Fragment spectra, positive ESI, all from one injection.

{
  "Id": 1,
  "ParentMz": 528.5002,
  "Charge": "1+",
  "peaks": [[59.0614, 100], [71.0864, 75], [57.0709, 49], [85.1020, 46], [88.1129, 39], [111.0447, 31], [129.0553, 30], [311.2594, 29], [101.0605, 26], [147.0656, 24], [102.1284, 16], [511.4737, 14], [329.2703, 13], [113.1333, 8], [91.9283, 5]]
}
Composition C32H66NO4+; not identified further. Likely class: Fatty Acyls. (p = 0.95). Eluted at 2.4 min.
Annotated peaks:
57.0709 C4H9+
71.0864 C5H11+
85.1020 C6H13+
101.0605 C5H9O2+
111.0447 C6H7O2+
113.1333 C8H17+
129.0553 C6H9O3+
147.0656 C6H11O4+
329.2703 C19H37O4+
511.4737 C32H63O4+ (NH3 lost)

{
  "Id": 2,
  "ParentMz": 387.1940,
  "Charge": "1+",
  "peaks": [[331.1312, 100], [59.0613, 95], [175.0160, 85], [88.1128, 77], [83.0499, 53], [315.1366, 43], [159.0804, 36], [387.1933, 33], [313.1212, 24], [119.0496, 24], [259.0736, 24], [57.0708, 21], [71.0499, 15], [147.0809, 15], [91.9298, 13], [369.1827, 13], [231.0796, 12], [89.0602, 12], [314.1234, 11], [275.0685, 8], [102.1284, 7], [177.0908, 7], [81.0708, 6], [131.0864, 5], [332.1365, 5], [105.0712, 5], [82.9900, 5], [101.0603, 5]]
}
Ion formula probably C21H27N2O5+. A better scan would help confirm this. (p = 0.76). Eluted at 2.5 min.
Annotated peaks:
57.0708 C4H9+
59.0613 C2H7N2+
71.0499 C4H7O+
81.0708 C6H9+
83.0499 C5H7O+
88.1128 C5H14N+
101.0603 C5H9O2+
102.1284 C6H16N+
105.0712 C8H9+
119.0496 C8H7O+
131.0864 C10H11+
147.0809 C10H11O+
159.0804 C11H11O+
177.0908 C11H13O2+
231.0796 C12H11N2O3+
259.0736 C13H11N2O4+
275.0685 C13H11N2O5+
313.1212 C17H17N2O4+ (C4H10O lost)
315.1366 C17H19N2O4+ (C4H8O lost)
331.1312 C17H19N2O5+ (C4H8 lost)
369.1827 C21H25N2O4+ (H2O lost)
387.1933 precursor

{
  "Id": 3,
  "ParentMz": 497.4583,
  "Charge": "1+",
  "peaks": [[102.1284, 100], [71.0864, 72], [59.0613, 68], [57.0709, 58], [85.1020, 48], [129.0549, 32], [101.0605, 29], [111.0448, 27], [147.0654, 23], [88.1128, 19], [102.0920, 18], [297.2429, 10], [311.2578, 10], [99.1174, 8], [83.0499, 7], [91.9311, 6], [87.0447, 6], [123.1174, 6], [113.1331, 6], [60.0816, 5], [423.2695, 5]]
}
Composition C31H61O4+; not identified further. Likely class: Fatty Acyls. (p = 0.98). Eluted at 2.5 min.
Annotated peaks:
57.0709 C4H9+
71.0864 C5H11+
83.0499 C5H7O+
85.1020 C6H13+
87.0447 C4H7O2+
99.1174 C7H15+
101.0605 C5H9O2+
111.0448 C6H7O2+
113.1331 C8H17+
123.1174 C9H15+
129.0549 C6H9O3+
147.0654 C6H11O4+
297.2429 C18H33O3+
311.2578 C19H35O3+

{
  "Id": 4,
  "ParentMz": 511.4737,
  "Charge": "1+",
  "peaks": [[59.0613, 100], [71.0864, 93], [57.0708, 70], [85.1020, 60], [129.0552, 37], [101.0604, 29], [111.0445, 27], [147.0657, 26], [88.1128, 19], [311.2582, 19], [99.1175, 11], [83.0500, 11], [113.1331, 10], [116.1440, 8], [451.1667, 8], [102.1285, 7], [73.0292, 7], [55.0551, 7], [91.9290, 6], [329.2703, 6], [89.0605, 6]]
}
Composition C32H63O4+; not identified further. Likely class: Fatty Acyls. (p = 0.98). Eluted at 2.5 min.
Annotated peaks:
55.0551 C4H7+
57.0708 C4H9+
71.0864 C5H11+
73.0292 C3H5O2+
83.0500 C5H7O+
85.1020 C6H13+
99.1175 C7H15+
101.0604 C5H9O2+
111.0445 C6H7O2+
113.1331 C8H17+
129.0552 C6H9O3+
147.0657 C6H11O4+
311.2582 C19H35O3+
329.2703 C19H37O4+

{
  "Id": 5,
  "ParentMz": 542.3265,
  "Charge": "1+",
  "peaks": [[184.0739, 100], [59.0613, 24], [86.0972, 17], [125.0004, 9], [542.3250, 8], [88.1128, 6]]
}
Composition C28H49NO7P+; not identified further. (p = 1.00). Eluted at 2.5 min.
Annotated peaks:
86.0972 C5H12N+
88.1128 C5H14N+
125.0004 C2H6O4P+
542.3250 precursor

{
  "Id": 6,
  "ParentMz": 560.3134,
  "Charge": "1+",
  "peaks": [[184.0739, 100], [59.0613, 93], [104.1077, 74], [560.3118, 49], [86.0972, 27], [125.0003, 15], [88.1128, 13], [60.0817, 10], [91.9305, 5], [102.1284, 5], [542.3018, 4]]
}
Small ions: 104.1077 C5H14NO+, 102.1284 C6H16N+, 88.1128 C5H14N+, 86.0972 C5H12N+, 60.0817 C3H10N+, 59.0613 C2H7N2+. Tentative formulas, best first: C33H42N3O5+ (88% of fragment height). Eluted at 2.6 min.

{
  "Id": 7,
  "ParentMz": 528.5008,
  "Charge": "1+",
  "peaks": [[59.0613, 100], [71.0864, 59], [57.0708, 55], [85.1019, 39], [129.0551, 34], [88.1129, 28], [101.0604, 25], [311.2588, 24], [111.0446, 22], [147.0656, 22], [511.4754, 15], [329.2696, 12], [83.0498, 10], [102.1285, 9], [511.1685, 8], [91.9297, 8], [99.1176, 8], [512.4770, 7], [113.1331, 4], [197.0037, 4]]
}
Composition C32H66NO4+; not identified further. Likely class: Fatty Acyls. (p = 0.95). Eluted at 2.6 min.
Annotated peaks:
57.0708 C4H9+
71.0864 C5H11+
83.0498 C5H7O+
85.1019 C6H13+
99.1176 C7H15+
101.0604 C5H9O2+
111.0446 C6H7O2+
113.1331 C8H17+
129.0551 C6H9O3+
147.0656 C6H11O4+
329.2696 C19H37O4+
511.4754 C32H63O4+ (NH3 lost)

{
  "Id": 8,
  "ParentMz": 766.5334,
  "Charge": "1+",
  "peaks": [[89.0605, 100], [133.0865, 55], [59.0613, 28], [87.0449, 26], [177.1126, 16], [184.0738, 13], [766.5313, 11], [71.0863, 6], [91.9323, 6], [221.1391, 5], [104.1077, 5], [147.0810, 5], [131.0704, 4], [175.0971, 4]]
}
Small ions: 104.1077 C5H14NO+, 89.0605 C4H9O2+, 87.0449 C4H7O2+, 71.0863 C5H11+, 59.0613 C2H7N2+. Eluted at 2.6 min.

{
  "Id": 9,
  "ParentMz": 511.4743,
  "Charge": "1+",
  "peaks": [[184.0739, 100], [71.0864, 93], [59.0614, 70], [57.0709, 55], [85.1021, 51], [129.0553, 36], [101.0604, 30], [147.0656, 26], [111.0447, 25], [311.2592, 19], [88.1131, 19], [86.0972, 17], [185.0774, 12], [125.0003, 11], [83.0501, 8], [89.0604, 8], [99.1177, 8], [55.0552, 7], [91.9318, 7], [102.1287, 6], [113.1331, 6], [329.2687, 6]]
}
Small ions: 113.1331 C8H17+, 102.1287 C6H16N+, 99.1177 C7H15+, 89.0604 C4H9O2+, 88.1131 C5H14N+, 86.0972 C5H12N+, 85.1021 C6H13+, 71.0864 C5H11+, 59.0614 C2H7N2+, 57.0709 C4H9+, 55.0552 C4H7+. Eluted at 2.6 min.

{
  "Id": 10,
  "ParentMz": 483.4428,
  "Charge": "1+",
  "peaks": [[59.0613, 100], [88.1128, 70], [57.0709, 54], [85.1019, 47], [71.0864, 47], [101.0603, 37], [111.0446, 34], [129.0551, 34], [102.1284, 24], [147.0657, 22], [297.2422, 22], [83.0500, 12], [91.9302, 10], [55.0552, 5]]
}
C30H59O4+; most likely C30H58O4 as [M+H]+. No structure assigned. Likely class: Fatty Acyls. A better scan would help confirm this. (p = 0.91). Eluted at 2.6 min.
Chance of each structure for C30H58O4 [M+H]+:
bis(10-methylundecyl) hexanedioate, CC(C)CCCCCCCCCOC(=O)CCCCC(=O)OCCCCCCCCCC(C)C, p=15%
didodecyl hexanedioate, CCCCCCCCCCCCOC(=O)CCCCC(=O)OCCCCCCCCCCCC, p=14%
bis(2-ethyldecyl) hexanedioate, CCCCCCCCC(CC)COC(=O)CCCCC(=O)OCC(CC)CCCCCCCC, p=4%
bis(2-butyloctyl) hexanedioate, CCCCCCC(CCCC)COC(=O)CCCCC(=O)OCC(CCCC)CCCCCC, p=4%
none of these, p=63%
Annotated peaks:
55.0552 C4H7+
57.0709 C4H9+
71.0864 C5H11+
83.0500 C5H7O+
85.1019 C6H13+
101.0603 C5H9O2+
111.0446 C6H7O2+
129.0551 C6H9O3+
147.0657 C6H11O4+
297.2422 C18H33O3+

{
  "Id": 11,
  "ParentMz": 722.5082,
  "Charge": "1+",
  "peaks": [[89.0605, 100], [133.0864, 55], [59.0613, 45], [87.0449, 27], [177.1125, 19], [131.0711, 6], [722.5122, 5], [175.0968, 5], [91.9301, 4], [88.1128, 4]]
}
C37H72NO12+; most likely C37H68O12 as [M+NH4]+. No structure assigned. (p = 0.77). Eluted at 2.6 min.
Chance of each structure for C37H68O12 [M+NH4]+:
CCCCCCCCCc1ccc(OCCOCCOCCOCCOCCOCCOCCOCCOCCOCCOCCO)cc1, p=50%
none of these, p=50%
Annotated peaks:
87.0449 C4H7O2+
89.0605 C4H9O2+
131.0711 C6H11O3+
133.0864 C6H13O3+
175.0968 C8H15O4+
177.1125 C8H17O4+
722.5122 precursor

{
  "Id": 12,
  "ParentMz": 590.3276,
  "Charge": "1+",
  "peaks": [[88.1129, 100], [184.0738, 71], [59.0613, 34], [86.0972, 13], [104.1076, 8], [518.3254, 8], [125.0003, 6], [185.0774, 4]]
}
Ion formula probably C30H50NNaO7P+. This ion alone may not settle the call. (p = 0.80). Eluted at 2.7 min.
Annotated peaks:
86.0972 C5H12N+
88.1129 C5H14N+
104.1076 C5H14NO+

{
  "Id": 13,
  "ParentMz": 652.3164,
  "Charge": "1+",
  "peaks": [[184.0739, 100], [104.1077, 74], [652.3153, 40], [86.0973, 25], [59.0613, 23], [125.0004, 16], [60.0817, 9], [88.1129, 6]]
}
Small ions: 104.1077 C5H14NO+, 88.1129 C5H14N+, 86.0973 C5H12N+, 60.0817 C3H10N+, 59.0613 C2H7N2+. Eluted at 2.7 min.

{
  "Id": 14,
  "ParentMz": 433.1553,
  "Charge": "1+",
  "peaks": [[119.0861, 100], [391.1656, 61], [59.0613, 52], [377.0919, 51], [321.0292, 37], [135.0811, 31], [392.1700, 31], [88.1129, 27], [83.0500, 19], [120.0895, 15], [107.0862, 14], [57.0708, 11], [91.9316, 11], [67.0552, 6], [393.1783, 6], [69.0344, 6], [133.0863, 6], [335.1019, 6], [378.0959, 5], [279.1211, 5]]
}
Small ions: 119.0861 C9H11+, 107.0862 C8H11+, 88.1129 C5H14N+, 67.0552 C5H7+, 59.0613 C2H7N2+, 57.0708 C4H9+. Eluted at 2.7 min.

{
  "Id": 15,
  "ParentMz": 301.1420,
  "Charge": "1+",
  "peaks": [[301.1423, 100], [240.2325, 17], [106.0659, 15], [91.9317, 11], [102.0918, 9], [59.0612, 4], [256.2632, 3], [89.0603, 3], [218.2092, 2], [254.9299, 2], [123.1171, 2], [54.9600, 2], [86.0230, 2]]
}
Small ions: 106.0659 C7H8N+, 89.0603 C4H9O2+, 86.0230 C3H4NO2+, 59.0612 C2H7N2+. Eluted at 2.7 min.

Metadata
Sample origin: Homo sapiens
Acquired on: Q-Exactive
Preparation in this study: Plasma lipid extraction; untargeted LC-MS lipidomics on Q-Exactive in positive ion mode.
Material: plasma
Clinical group: early-stage lung cancer
Method: positive mode LC-MS, Q-Exactive
Data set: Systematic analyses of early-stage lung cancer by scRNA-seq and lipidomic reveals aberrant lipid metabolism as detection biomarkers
